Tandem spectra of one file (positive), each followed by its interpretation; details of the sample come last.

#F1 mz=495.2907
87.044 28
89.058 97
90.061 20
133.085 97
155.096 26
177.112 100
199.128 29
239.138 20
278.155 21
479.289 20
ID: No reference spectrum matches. No confident formula. Low-mass fragments fit 89.058 C4H9O2+, 87.044 C4H7O2+. It comes off at 3.8 min.

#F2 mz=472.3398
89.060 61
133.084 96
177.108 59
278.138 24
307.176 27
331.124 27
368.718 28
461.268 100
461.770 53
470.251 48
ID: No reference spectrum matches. No confident formula. Low-mass fragments fit 89.060 C4H9O2+. It comes off at 3.3 min.

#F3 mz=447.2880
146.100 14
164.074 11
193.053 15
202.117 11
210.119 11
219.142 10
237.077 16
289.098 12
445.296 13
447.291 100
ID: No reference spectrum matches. No confident formula. It comes off at 4.1 min.

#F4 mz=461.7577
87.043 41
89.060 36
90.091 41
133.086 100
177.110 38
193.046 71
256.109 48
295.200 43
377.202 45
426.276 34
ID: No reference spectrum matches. No confident formula. Low-mass fragments fit 90.091 C4H12NO+, 89.060 C4H9O2+, 87.043 C4H7O2+. It comes off at 3.4 min.

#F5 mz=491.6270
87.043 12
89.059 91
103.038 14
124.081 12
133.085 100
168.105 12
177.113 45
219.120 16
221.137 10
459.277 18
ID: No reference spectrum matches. No confident formula. Low-mass fragments fit 103.038 C4H7O3+, 89.059 C4H9O2+, 87.043 C4H7O2+. It comes off at 3.8 min.

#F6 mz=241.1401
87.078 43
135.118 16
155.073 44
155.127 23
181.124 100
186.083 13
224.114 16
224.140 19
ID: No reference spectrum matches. No confident formula. Losses from the precursor: NH3 to 224.114. Low-mass fragments fit 135.118 C10H15+. It comes off at 5.0 min.

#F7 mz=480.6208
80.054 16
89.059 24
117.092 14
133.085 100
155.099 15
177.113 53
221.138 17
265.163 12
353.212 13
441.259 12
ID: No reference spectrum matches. No confident formula. Low-mass fragments fit 89.059 C4H9O2+. It comes off at 3.7 min.

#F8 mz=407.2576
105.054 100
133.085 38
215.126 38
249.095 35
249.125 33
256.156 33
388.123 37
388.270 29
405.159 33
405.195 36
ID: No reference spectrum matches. No confident formula. Low-mass fragments fit 105.054 C4H9O3+. It comes off at 4.7 min.

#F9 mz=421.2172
89.057 4
101.073 4
197.095 4
217.158 4
287.145 4
291.199 5 C15H31O3S+
317.172 5
341.263 100 C18H38NaO4+ (SO3 lost)
342.271 16
377.192 4
ID: Ion C18H38NaO7S+, likely [M+Na]+ of C18H38O7S; structure open. Likely class: Organic sulfuric acids and derivatives. A better scan would help confirm this. It comes off at 5.8 min.
Candidates for C18H38O7S [M+Na]+, with the chance of each: 2-[2-(2-dodecoxyethoxy)ethoxy]ethyl hydrogen sulfate, CCCCCCCCCCCCOCCOCCOCCOS(=O)(=O)O: 0.37 | other: 0.63

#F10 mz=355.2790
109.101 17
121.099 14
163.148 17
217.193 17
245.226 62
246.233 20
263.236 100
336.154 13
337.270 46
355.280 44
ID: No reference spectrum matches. Ranked ion formulas (unconfirmed): C19H40NaO4+ 0.09. Losses from the precursor: H2O to 337.270. It comes off at 5.7 min.

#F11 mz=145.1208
89.058 15
97.104 5
103.073 20 C5H11O2+ (C3H6 lost)
122.020 12
128.111 5
145.123 100 precursor
ID: Ion C8H17O2+, likely [M+H]+ of C8H16O2; structure open. A better scan would help confirm this. It comes off at 4.6 min.
Candidates for C8H16O2 [M+H]+, with the chance of each: octanoate, CCCCCCCC(=O)O: 0.21 | 6-Methylheptanoic acid, CC(C)CCCCC(=O)O: 0.05 | Methyl heptanoate, CCCCCCC(=O)OC: 0.04 | other: 0.70

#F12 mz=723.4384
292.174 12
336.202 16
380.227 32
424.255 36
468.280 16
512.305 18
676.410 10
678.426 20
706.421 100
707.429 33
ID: Tentative composition C32H67O17+. A better scan would help confirm this. It comes off at 3.0 min.

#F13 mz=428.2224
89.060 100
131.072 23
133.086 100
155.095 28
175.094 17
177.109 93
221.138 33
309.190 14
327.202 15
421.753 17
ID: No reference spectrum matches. No confident formula. Low-mass fragments fit 89.060 C4H9O2+. It comes off at 3.3 min.

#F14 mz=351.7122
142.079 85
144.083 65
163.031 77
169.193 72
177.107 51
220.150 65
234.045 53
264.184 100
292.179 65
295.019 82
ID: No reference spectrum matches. No confident formula. It comes off at 3.0 min.

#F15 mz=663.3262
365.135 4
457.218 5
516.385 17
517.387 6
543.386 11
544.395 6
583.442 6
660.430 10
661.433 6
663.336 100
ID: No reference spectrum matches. No confident formula. It comes off at 6.1 min.

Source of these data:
Sample origin: Homo sapiens
Mass spectrometer: maXis
Preparation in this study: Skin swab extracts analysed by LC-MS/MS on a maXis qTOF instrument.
Sample metadata: material: skin swab extract
Dataset: skin swabs
